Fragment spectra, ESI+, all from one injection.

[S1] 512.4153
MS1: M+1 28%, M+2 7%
55.055:9 "C4H7+", 57.071:100 "C4H9+", 69.071:9 "C5H9+"
70.066:13, 71.086:42 "C5H11+", 73.029:16 "C3H5O2+"
73.066:7 "C4H9O+", 85.102:22 "C6H13+", 87.044:8 "C4H7O2+"
88.076:10, 89.060:100 "C4H9O2+", 102.092:8
133.086:41 "C6H13O3+", 177.112:4 "C8H17O4+", 256.263:38
283.264:30, 311.294:3
Interpretation: [M+NH4]+ of C26H54O8; a weak lead is Dodecylheptaglycol, CCCCCCCCCCCCOCCOCCOCCOCCOCCOCCOCCO or something close to it. Estimated probability 0.50. Observed at 10.0 min. Energy setting: 60.
Structure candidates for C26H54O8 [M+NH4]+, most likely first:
- Dodecylheptaglycol, CCCCCCCCCCCCOCCOCCOCCOCCOCCOCCOCCO, p=0.50
- none of these, p=0.50

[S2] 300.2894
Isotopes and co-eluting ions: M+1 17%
55.055:7 "C4H7+", 57.071:32 "C4H9+", 62.061:100 "C2H8NO+"
67.055:8 "C5H7+", 69.071:3, 71.086:11 "C5H11+"
81.071:5 "C6H9+", 85.102:5 "C6H13+", 95.086:8 "C7H11+"
283.262:6
Interpretation: Likely Palmitoylethanolamide, CCCCCCCCCCCCCCCC(=O)NCCO or a close isomer (C18H37NO2, [M+H]+). Class: Organonitrogen compounds. Estimated probability 0.88. Observed at 10.0 min. Energy setting: 60.
Structure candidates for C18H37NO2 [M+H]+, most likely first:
- Palmitoylethanolamide, CCCCCCCCCCCCCCCC(=O)NCCO, p=0.88
- none of these, p=0.12

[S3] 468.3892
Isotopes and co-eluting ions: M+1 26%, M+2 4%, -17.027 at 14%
55.055:4, 57.071:75 "C4H9+", 69.071:3
70.066:7, 71.086:39 "C5H11+", 73.029:12 "C3H5O2+"
73.066:4, 85.102:19 "C6H13+", 87.045:3
89.060:100, 133.086:32, 177.112:4
Interpretation: [M+NH4]+ of C24H50O7; a weak lead is Hexaethylene glycol monododecyl ether, CCCCCCCCCCCCOCCOCCOCCOCCOCCOCCO or something close to it. Class: Organooxygen compounds. Estimated probability 0.55. Observed at 10.1 min. Energy setting: 60.
Structure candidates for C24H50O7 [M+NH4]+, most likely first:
- Hexaethylene glycol monododecyl ether, CCCCCCCCCCCCOCCOCCOCCOCCOCCOCCO, p=0.55
- none of these, p=0.45

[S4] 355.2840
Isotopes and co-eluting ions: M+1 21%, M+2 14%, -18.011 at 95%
55.055:59 "C4H7+", 57.034:12 "C3H5O+", 57.071:11 "C4H9+"
65.039:6 "C5H5+", 67.055:100 "C5H7+", 69.071:35 "C5H9+"
79.055:42 "C6H7+", 81.071:80 "C6H9+", 83.086:18 "C6H11+"
91.055:30 "C7H7+", 93.070:28 "C7H9+", 95.050:9 "C6H7O+"
95.086:63 "C7H11+", 97.065:8 "C6H9O+", 97.102:9 "C7H13+"
105.070:15 "C8H9+", 107.086:16 "C8H11+", 109.101:19 "C8H13+"
119.086:13 "C9H11+", 121.101:12 "C9H13+", 123.117:11 "C9H15+"
133.102:8 "C10H13+", 135.117:6 "C10H15+", 147.117:5 "C11H15+"
161.133:5 "C12H17+ loss of C9H22O4", 163.148:6 "C12H19+ loss of C9H20O4", 245.226:11
263.237:8
Interpretation: C21H39O4+; most likely C21H38O4 as [M+H]+. No structure assigned. Estimated probability 0.96. Observed at 10.1 min. Energy setting: 60.

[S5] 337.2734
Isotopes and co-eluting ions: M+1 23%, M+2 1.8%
53.039:4 "C4H5+", 55.055:50 "C4H7+", 57.034:22 "C3H5O+"
57.071:5 "C4H9+", 65.039:5 "C5H5+", 67.055:100 "C5H7+"
69.071:28 "C5H9+", 79.055:33 "C6H7+", 81.071:69 "C6H9+"
83.086:14 "C6H11+", 91.055:16 "C7H7+", 93.070:19 "C7H9+"
95.086:51 "C7H11+", 97.102:7 "C7H13+", 105.070:9 "C8H9+"
107.086:8 "C8H11+", 109.101:13 "C8H13+", 119.086:5 "C9H11+"
121.101:5 "C9H13+", 123.117:9 "C9H15+", 263.237:5 "C18H31O+ loss of C3H6O2"
337.273:12 "C21H37O3+ precursor"
Interpretation: Likely the lipid MG 18:2 (C21H38O4, [M+H-H2O]+). Estimated probability 0.70. Observed at 10.1 min. Energy setting: 60.

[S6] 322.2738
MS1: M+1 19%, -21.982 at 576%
53.039:8 "C4H5+", 55.055:81 "C4H7+", 57.071:20 "C4H9+"
58.030:92 "C2H4NO+", 67.055:78 "C5H7+", 69.071:59 "C5H9+"
71.086:55 "C5H11+", 79.055:46 "C6H7+", 81.071:82 "C6H9+"
91.055:46 "C7H7+", 93.071:41 "C7H9+", 95.050:29 "C6H7O+"
95.086:55 "C7H11+", 97.066:8 "C6H9O+", 99.081:21 "C6H11O+"
105.070:20 "C8H9+", 107.086:35 "C8H11+", 109.065:44 "C7H9O+"
109.102:18 "C8H13+", 119.086:10 "C9H11+", 121.101:9 "C9H13+"
133.101:10 "C10H13+ loss of C10H23NO2", 165.128:32 "C11H17O+ loss of C9H19NO", 175.148:11
198.149:10 "C11H20NO2+ loss of C9H16", 224.201:25 "C14H26NO+ loss of C6H10O", 291.231:100
322.274:25 "C20H36NO2+ precursor"
Interpretation: C20H36NO2+; most likely C20H35NO2 as [M+H]+. No structure assigned. Estimated probability 0.91. Observed at 10.1 min. Energy setting: 60.
Structure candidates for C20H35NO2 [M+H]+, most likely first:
- CCCCCc1cc(C)c(CCCCCCCCC(=O)NC)o1 (in silico), p=0.11
- none of these, p=0.89

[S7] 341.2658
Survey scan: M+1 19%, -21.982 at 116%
55.055:4 "C4H7+", 57.071:5 "C4H9+", 67.055:14 "C5H7+"
69.071:3 "C5H9+", 74.080:2, 81.071:5 "C6H9+"
91.055:5 "C7H7+", 95.086:5 "C7H11+", 285.177:3
291.075:3, 303.729:3, 341.266:100 "C18H38NaO4+ precursor"
Interpretation: Likely Triethylene Glycol Monododecyl Ether, CCCCCCCCCCCCOCCOCCOCCO or a close isomer (C18H38O4, [M+Na]+). This ion alone may not settle the call. Estimated probability 0.72. Observed at 10.1 min. Energy setting: 60.

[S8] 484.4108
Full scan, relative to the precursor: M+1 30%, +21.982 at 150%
55.055:23 "C4H7+", 57.058:3, 58.066:7 "C3H8N+"
59.050:4 "C3H7O+", 72.082:100 "C4H10N+", 76.076:36 "C3H10NO+"
175.144:9 "C8H19N2O2+"
Interpretation: Ion formula probably C27H54N3O4+. This ion alone may not settle the call. Estimated probability 0.69. Observed at 10.2 min. Energy setting: 60.

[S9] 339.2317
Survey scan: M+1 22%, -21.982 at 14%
55.055:39 "C4H7+", 57.071:35 "C4H9+", 67.055:26 "C5H7+"
69.071:21 "C5H9+", 79.055:29 "C6H7+", 81.071:29 "C6H9+"
83.086:22 "C6H11+", 91.055:46 "C7H7+", 93.070:29 "C7H9+"
95.086:10 "C7H11+", 103.055:7 "C8H7+", 105.070:72 "C8H9+"
107.086:18 "C8H11+", 109.101:5 "C8H13+", 116.972:6
117.070:9 "C9H9+", 119.086:61 "C9H11+", 121.101:66 "C9H13+"
128.062:7, 129.070:6 "C10H9+", 133.101:30 "C10H13+"
145.101:5, 147.117:23 "C11H15+ loss of C12H16O2", 155.085:7 "C12H11+ loss of C11H20O2"
157.101:6 "C12H13+ loss of C11H18O2", 159.116:6, 283.169:100
321.259:8
Interpretation: Ion formula probably C23H31O2+. This spectrum alone may not be enough to confirm it. Estimated probability 0.72. Observed at 10.2 min. Energy setting: 60.

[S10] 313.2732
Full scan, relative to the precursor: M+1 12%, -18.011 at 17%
55.055:100 "C4H7+", 57.071:13 "C4H9+", 67.055:77 "C5H7+"
69.071:67 "C5H9+", 79.055:40 "C6H7+", 81.070:63 "C6H9+"
83.086:31 "C6H11+", 91.055:36 "C7H7+", 93.070:34 "C7H9+"
95.086:52 "C7H11+", 97.102:21 "C7H13+", 105.070:30 "C8H9+"
107.086:25 "C8H11+", 109.101:26 "C8H13+", 119.086:26 "C9H11+ loss of C10H26O3"
121.101:17 "C9H13+ loss of C10H24O3", 123.117:8 "C9H15+ loss of C10H22O3", 129.070:8
133.101:11 "C10H13+ loss of C9H24O3", 135.117:10 "C10H15+ loss of C9H22O3", 143.086:10
145.101:8 "C11H13+ loss of C8H24O3", 147.117:10 "C11H15+ loss of C8H22O3", 159.116:9
161.132:14 "C12H17+ loss of C7H20O3", 199.148:10, 255.209:11
295.243:18
Interpretation: A weak lead: FA 18:1;O methyl ester, C19H36O3, [M+H]+. Estimated probability 0.84. Observed at 10.3 min. Energy setting: 60.

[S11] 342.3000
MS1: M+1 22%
55.055:25 "C4H7+", 57.071:15 "C4H9+", 67.055:7 "C5H7+"
69.071:6 "C5H9+", 71.086:5 "C5H11+", 72.081:100 "C4H10N+"
81.070:5 "C6H9+", 86.061:5 "C4H8NO+", 86.097:36 "C5H12N+"
95.086:5 "C7H11+", 118.086:25 "C5H12NO2+", 132.102:7 "C6H14NO2+"
282.278:5
Interpretation: [M+H]+ of C20H39NO3; a weak lead is 2-(pentadecanoylamino)pentanoic acid, CCCCCCCCCCCCCCC(=O)NC(CCC)C(=O)O or something close to it. Class: Carboxylic acids and derivatives. Estimated probability 0.51. Observed at 10.3 min. Energy setting: 60.

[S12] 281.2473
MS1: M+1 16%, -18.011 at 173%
53.039:8 "C4H5+", 55.055:100 "C4H7+", 57.071:17 "C4H9+"
65.039:6 "C5H5+", 67.055:65 "C5H7+", 69.071:66 "C5H9+"
79.055:34 "C6H7+", 81.071:66 "C6H9+", 83.086:36 "C6H11+ loss of C12H22O2"
91.055:30 "C7H7+ loss of C11H26O2", 93.070:26 "C7H9+ loss of C11H24O2", 95.050:9 "C6H7O+ loss of C12H26O"
95.086:46 "C7H11+ loss of C11H22O2", 97.065:9 "C6H9O+ loss of C12H24O", 97.102:25 "C7H13+ loss of C11H20O2"
105.070:15 "C8H9+ loss of C10H24O2", 107.086:15 "C8H11+ loss of C10H22O2", 109.101:21 "C8H13+ loss of C10H20O2"
111.117:4, 119.086:12 "C9H11+ loss of C9H22O2", 121.101:13 "C9H13+ loss of C9H20O2"
123.117:7 "C9H15+ loss of C9H18O2", 133.101:10 "C10H13+ loss of C8H20O2", 135.117:9 "C10H15+ loss of C8H18O2"
147.116:11, 149.133:6 "C11H17+ loss of C7H16O2", 245.226:3
251.107:3
Interpretation: Ion formula C18H33O2+; adduct and structure open. Estimated probability 1.00. Observed at 10.3 min. Energy setting: 60.

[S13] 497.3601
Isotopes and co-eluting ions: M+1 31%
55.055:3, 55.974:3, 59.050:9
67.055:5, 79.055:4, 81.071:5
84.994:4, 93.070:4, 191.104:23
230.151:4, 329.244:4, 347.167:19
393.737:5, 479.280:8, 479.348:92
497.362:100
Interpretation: By mass alone: 81.071 C6H9+, 67.055 C5H7+. No confident formula. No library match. Observed at 10.4 min. Energy setting: 60.

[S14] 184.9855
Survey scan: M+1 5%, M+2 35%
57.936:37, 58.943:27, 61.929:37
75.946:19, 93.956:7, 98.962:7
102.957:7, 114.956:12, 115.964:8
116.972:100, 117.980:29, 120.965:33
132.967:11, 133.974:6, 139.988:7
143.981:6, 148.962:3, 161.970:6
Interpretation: Likely inorganic or metal-containing ion. Estimated probability 0.80. Observed at 10.4 min. Energy setting: 60.

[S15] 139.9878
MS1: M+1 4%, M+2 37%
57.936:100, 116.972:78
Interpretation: Likely inorganic or metal-containing ion. This scan alone may not settle the call. Estimated probability 0.78. Observed at 10.4 min. Energy setting: 60.

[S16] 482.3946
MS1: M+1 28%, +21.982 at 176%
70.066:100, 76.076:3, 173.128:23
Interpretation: Ranked ion formulas (unconfirmed): C27H52N3O4+ 0.66. The first would be C27H51N3O4 as [M+H]+. If C27H52N3O4+: fragments: 173.128 C8H17N2O2+, 70.066 C4H8N+. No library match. Observed at 10.4 min. Energy setting: 60.

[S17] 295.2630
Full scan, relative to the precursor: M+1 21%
53.039:8 "C4H5+", 55.055:100 "C4H7+", 57.071:19 "C4H9+"
67.055:88 "C5H7+", 69.071:66 "C5H9+", 79.055:38 "C6H7+"
81.071:77 "C6H9+", 83.050:9 "C5H7O+", 83.086:28 "C6H11+"
91.055:36 "C7H7+", 93.070:34 "C7H9+", 95.050:9 "C6H7O+"
95.086:50 "C7H11+", 97.065:9 "C6H9O+ loss of C13H26O", 97.102:19 "C7H13+ loss of C12H22O2"
105.070:25 "C8H9+ loss of C11H26O2", 107.086:18 "C8H11+ loss of C11H24O2", 109.102:23 "C8H13+ loss of C11H22O2"
119.086:21 "C9H11+ loss of C10H24O2", 121.101:12 "C9H13+ loss of C10H22O2", 123.117:8 "C9H15+ loss of C10H20O2"
133.101:12 "C10H13+ loss of C9H22O2", 135.117:11 "C10H15+ loss of C9H20O2", 147.116:9 "C11H15+ loss of C8H20O2"
149.133:8 "C11H17+ loss of C8H18O2", 161.132:8 "C12H17+ loss of C7H18O2", 245.226:15
263.237:8
Interpretation: A weak lead: FA 18:1;O methyl ester, C19H36O3, [M+H-H2O]+. Estimated probability 0.65. Observed at 10.5 min. Energy setting: 60.

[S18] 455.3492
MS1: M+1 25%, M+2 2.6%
57.077:2, 59.050:3 "C3H7O+", 67.055:2 "C5H7+"
69.070:2 "C5H9+", 79.055:3 "C6H7+", 81.071:3 "C6H9+"
91.055:3 "C7H7+", 105.070:3 "C8H9+", 107.086:2 "C8H11+"
145.101:3 "C11H13+", 240.833:2, 455.349:100 "C28H48NaO3+ precursor"
Interpretation: Ion formula probably C28H48NaO3+. Possibly formed in the source. Estimated probability 0.76. Observed at 10.5 min. Energy setting: 60.

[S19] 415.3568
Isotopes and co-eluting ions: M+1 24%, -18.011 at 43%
55.055:84 "C4H7+", 57.071:25 "C4H9+", 67.055:79 "C5H7+"
69.071:40 "C5H9+", 79.055:58 "C6H7+", 81.070:86 "C6H9+"
91.055:66 "C7H7+", 93.070:56 "C7H9+", 95.050:21 "C6H7O+"
95.086:86 "C7H11+", 97.065:20 "C6H9O+", 105.070:59 "C8H9+"
107.086:37 "C8H11+", 109.102:47 "C8H13+", 111.081:36 "C7H11O+"
119.086:100 "C9H11+", 121.101:24 "C9H13+", 123.117:10 "C9H15+"
131.085:25 "C10H11+", 133.101:24 "C10H13+", 137.096:19 "C9H13O+"
145.101:10 "C11H13+", 147.117:24 "C11H15+", 149.097:10 "C10H13O+"
159.117:10 "C12H15+", 171.117:24 "C13H15+", 379.335:23
397.346:47
Interpretation: C28H47O2+; most likely C28H46O2 as [M+H]+. No structure assigned. Estimated probability 0.71. Observed at 10.5 min. Energy setting: 60.
Structure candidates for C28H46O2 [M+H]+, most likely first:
- C=C1C(=C(C)C=C2CCCC3(C)C2CCC3C(C)CCCC(C)C)CC(O)CC1O, p=0.08
- C=C1C(=CC=C2CCCC3(C)C2CCC3C(C)CCCC(C)C)CC(O)CC1CO, p=0.08
- C=C1C(=CC=C2CCCC3(C)C2CCC3C(C)CCC(C)C(C)C)CC(O)CC1O, p=0.03
- none of these, p=0.81

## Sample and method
Organism or sample type: Rattus norvegicus
Mass spectrometer: Thermo Q Exactive Orbitrap
Time: 2 weeks
Treatment: Rhododendron molle extract
Health: CCl4-induced liver fibrosis
Material: feces
Dose: 0.315 g/kg body weight
Run details: sample source: RM
Data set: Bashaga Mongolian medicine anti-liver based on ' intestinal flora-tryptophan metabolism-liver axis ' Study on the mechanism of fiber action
